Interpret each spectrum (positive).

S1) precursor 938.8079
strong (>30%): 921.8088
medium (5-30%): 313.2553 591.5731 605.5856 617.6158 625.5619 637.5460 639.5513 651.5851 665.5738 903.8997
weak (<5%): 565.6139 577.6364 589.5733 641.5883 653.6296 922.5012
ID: Best ion formula, uncertain: C60H108NO6+. Class: Glycerolipids. Retention time: 4225 s.
Peak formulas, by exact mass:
  921.8088 C60H107NO5+•
  639.5513 C39H75O6+
  591.5731 C42H73N+•

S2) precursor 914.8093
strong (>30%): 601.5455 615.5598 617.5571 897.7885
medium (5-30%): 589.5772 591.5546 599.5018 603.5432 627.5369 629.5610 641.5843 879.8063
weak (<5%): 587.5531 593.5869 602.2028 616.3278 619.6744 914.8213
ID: The ion is C58H108NO6+. Class: Glycerolipids. A better scan would help confirm this. Retention time: 4236 s.
Peak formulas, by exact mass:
  914.8213 C58H108NO6+ (precursor)
  897.7885 C58H105O6+
  641.5843 C43H77O3+
  599.5018 C39H67O4+

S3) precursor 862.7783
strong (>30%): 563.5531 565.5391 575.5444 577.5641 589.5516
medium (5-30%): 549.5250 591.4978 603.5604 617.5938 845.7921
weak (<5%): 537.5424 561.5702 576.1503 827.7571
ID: Best ion formula, uncertain: C54H104NO6+. A better scan would help confirm this. Retention time: 4223 s.

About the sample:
Organism: Mus musculus
Study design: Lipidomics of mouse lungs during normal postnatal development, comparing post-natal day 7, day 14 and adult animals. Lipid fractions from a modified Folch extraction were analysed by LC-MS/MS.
Strain: C57BL/6J
Material: lung
Method: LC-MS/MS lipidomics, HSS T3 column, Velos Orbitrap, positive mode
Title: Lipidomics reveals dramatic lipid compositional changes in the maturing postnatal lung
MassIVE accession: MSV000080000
